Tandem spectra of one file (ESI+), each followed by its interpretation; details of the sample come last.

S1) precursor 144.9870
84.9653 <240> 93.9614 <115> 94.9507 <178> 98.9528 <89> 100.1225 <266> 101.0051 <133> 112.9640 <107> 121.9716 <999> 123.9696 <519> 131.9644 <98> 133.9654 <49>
Likely inorganic or metal-containing ion. Confidence 0.80. Observed at 4.0 min.

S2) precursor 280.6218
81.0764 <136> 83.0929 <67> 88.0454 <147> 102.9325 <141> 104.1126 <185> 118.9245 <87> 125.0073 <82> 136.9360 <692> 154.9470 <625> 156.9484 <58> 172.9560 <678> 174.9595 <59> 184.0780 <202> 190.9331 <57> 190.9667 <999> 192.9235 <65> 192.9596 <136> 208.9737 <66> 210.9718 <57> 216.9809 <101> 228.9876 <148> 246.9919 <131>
Likely inorganic or metal-containing ion. Confidence 0.80. Observed at 3.7 min.

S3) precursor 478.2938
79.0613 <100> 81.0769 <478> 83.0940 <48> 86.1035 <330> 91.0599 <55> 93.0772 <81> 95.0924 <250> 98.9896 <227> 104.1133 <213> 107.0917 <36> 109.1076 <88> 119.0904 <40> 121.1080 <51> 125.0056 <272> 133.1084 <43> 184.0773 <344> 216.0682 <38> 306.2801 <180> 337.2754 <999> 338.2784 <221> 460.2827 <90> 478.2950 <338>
The ion is C23H45NO7P+. Observed at 3.4 min.

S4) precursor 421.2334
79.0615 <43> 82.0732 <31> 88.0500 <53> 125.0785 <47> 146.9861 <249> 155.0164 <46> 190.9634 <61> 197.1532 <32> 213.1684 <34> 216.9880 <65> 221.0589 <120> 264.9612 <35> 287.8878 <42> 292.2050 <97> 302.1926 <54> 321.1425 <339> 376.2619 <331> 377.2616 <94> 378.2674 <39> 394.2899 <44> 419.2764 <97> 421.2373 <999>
Tentatively Tri(butoxyethyl)phosphate, CCCCOCCOP(=O)(OCCOCCCC)OCCOCCCC (C18H39O7P, [M+Na]+). Observed at 3.8 min.

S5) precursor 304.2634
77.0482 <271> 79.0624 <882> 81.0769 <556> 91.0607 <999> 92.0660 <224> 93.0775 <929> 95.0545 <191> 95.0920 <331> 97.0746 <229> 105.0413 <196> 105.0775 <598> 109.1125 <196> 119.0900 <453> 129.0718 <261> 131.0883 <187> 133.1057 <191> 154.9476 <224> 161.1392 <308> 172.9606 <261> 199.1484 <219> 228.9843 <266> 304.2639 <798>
Ion formula probably C20H34NO+. A better scan would help confirm this. Much of the strong signal is not assigned to this ion. Observed at 4.2 min.

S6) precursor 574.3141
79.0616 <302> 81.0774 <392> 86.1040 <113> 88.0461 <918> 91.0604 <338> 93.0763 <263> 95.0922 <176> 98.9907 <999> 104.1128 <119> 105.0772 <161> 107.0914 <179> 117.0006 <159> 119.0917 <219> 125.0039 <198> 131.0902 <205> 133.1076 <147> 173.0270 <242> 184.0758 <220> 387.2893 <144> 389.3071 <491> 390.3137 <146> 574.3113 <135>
Ion formula probably C28H49NO9P+. Observed at 4.0 min.

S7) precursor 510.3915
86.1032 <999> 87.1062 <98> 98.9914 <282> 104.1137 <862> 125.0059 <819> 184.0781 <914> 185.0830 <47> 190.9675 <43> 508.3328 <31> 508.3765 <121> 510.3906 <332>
The ion is C26H57NO6P+. Much of the strong signal is not assigned to this ion. Observed at 3.8 min.

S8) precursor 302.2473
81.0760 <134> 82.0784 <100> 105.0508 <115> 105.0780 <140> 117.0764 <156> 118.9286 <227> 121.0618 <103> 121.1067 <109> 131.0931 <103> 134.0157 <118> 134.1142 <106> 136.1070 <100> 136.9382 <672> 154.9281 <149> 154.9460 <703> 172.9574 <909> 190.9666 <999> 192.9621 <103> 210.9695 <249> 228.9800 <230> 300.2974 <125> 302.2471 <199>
Ion formula probably C20H32NO+. A better scan would help confirm this. Much of the strong signal is not assigned to this ion. Observed at 4.0 min.

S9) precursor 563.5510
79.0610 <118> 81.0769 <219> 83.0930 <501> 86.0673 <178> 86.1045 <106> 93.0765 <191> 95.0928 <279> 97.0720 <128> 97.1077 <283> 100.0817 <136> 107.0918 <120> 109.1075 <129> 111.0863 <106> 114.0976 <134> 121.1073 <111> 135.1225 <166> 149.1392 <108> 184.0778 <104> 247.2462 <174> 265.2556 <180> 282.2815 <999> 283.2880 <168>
The ion is C36H71N2O2+. Much of the strong signal is not assigned to this ion. Observed at 4.1 min.

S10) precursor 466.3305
81.0770 <40> 82.0714 <50> 83.0931 <58> 84.0880 <248> 98.1029 <46> 98.9905 <250> 117.0005 <43> 155.0130 <94> 294.3183 <999> [C20H40N+ loss of C3H9O6P] 295.3215 <265> 312.3277 <180> [C20H42NO+ loss of C3H7O5P] 313.3309 <50> 392.2954 <57> [C20H43NO4P+ loss of C3H6O2] 448.3221 <92> [C23H47NO5P+ loss of H2O] 466.3303 <455> [C23H49NO6P+ (precursor)]
Tentatively the lipid LPE O-18:1 (C23H48NO6P, [M+H]+). A better scan would help confirm this. Confidence 0.54. Observed at 3.8 min.

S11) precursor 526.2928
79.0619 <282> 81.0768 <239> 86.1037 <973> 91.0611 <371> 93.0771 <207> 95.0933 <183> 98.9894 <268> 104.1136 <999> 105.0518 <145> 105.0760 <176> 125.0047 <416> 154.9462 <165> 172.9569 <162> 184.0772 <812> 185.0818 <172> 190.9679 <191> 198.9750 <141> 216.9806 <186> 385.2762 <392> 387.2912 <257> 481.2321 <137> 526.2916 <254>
Mass differences fit C2H8NO4P to 385.2762. No confident formula. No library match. Observed at 3.5 min.

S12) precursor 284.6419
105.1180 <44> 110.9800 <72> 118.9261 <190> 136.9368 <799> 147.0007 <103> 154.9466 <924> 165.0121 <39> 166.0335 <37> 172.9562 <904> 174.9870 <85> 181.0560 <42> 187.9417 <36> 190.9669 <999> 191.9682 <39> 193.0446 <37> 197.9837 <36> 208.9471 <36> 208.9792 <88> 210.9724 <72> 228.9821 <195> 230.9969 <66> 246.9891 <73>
Likely inorganic or metal-containing ion. Confidence 0.80. Observed at 3.6 min.

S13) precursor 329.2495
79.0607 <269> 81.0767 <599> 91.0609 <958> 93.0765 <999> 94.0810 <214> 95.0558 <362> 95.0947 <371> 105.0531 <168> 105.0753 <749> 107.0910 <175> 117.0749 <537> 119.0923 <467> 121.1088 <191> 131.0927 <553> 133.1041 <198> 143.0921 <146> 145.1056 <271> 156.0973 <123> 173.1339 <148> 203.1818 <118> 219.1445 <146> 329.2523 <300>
By mass alone: 173.1339 C13H17+. No confident formula. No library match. Observed at 4.1 min.

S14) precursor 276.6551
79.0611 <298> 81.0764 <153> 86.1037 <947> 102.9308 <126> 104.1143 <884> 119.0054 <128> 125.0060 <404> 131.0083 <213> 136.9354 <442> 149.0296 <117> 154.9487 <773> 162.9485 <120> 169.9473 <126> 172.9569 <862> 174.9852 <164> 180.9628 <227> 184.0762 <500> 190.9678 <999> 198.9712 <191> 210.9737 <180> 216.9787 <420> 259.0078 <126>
Likely inorganic or metal-containing ion. Confidence 0.80. Observed at 3.5 min.

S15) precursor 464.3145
79.0597 <42> 81.0774 <173> 82.0740 <82> 83.0915 <74> 84.0884 <246> 85.0922 <37> 86.1048 <32> 95.0916 <127> 98.9914 <286> 104.1133 <50> 117.0032 <60> 125.0038 <31> 155.0157 <93> 184.0721 <30> 292.3033 <999> [C20H38N+ loss of C3H9O6P] 293.3060 <176> 310.3129 <235> [C20H40NO+ loss of C3H7O5P] 311.3152 <63> 390.2809 <71> [C20H41NO4P+ loss of C3H6O2] 446.3041 <89> [C23H45NO5P+ loss of H2O] 464.3154 <207> [C23H47NO6P+ (precursor)]
Likely the lipid LPE O-18:2 (C23H46NO6P, [M+H]+). Confidence 0.80. Observed at 3.6 min.

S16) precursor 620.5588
79.0616 <97> 81.0417 <43> 81.0770 <139> 91.0606 <164> 93.0768 <74> 95.0923 <86> 98.9905 <183> 105.0761 <106> 109.1064 <39> 119.0941 <30> 121.1076 <34> 131.0915 <37> 133.1049 <30> 155.0168 <41> 184.0782 <34> 304.2648 <124> [C20H34NO+] 305.2672 <32> 337.2731 <46> [C21H37O3+] 339.2891 <999> [C21H39O3+] 340.2913 <141> 343.1960 <37> 361.2751 <122>
Ion formula probably C39H74NO4+. Observed at 4.2 min.

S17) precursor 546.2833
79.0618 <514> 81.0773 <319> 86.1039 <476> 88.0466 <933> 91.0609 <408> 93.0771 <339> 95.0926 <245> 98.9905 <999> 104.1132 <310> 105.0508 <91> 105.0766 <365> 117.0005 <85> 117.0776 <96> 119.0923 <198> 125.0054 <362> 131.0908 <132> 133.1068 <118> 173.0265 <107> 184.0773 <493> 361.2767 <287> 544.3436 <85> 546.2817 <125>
Ion formula probably C24H46NNaO9P+. Another ion of the same compound would help confirm this. Observed at 3.9 min.

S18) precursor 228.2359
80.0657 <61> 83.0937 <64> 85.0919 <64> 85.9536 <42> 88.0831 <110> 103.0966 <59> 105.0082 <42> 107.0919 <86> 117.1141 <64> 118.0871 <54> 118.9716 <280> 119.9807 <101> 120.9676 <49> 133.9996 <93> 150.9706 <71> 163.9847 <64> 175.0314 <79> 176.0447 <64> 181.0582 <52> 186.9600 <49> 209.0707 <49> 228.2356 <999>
No confident formula. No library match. Observed at 3.8 min.

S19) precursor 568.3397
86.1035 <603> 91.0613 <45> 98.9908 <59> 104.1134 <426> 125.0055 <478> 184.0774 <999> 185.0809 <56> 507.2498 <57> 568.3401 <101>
Tentatively the lipid LPC 22:6 (C30H50NO7P, [M+H]+). Much of the strong signal is not assigned to this ion. Observed at 3.5 min.

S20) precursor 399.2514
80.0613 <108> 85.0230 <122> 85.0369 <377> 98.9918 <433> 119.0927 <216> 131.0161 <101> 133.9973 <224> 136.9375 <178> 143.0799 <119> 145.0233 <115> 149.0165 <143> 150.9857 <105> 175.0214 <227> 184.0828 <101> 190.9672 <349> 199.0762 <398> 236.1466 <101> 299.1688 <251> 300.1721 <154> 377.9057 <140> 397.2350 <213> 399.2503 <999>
Ion formula probably C18H40O7P+. A better scan would help confirm this. Observed at 3.8 min.

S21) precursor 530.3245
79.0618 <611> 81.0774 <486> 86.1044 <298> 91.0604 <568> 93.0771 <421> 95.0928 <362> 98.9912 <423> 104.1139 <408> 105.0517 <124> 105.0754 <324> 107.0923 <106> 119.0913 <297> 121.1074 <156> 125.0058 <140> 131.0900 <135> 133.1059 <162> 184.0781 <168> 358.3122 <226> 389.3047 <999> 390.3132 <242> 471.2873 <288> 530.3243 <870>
The ion is C27H49NO7P+. A better scan would help confirm this. Observed at 3.6 min.

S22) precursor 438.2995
81.0778 <46> 82.0733 <35> 83.0942 <54> 84.0880 <147> 98.9908 <210> 104.1133 <54> 117.0001 <45> 125.0048 <59> 155.0157 <95> 190.9673 <33> 266.2874 <999> [C18H36N+ loss of C3H9O6P] 267.2891 <175> 284.2966 <226> [C18H38NO+ loss of C3H7O5P] 285.2990 <36> 364.2642 <71> [C18H39NO4P+ loss of C3H6O2] 420.2906 <42> [C21H43NO5P+ loss of H2O] 438.3013 <270> [C21H45NO6P+ (precursor)]
Tentatively the lipid LPE O-16:1 (C21H44NO6P, [M+H]+). A better scan would help confirm this. Confidence 0.54. Observed at 3.5 min.

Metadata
Species: Mus musculus
Instrument: impact
Study design: Mouse ears were infected intradermally with Leishmania major or left uninfected, and tissue from the lesion center and the surrounding edge was collected 8 weeks later. The study asks how infection changes host tissue metabolite profiles, mainly glycerophosphocholines.
Treatment: Leishmania major infection
Time: 8 weeks post-infection
Material: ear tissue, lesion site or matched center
Extract: aqueous (50% methanol)
Project: Leishmania major ear infection Apr 2017
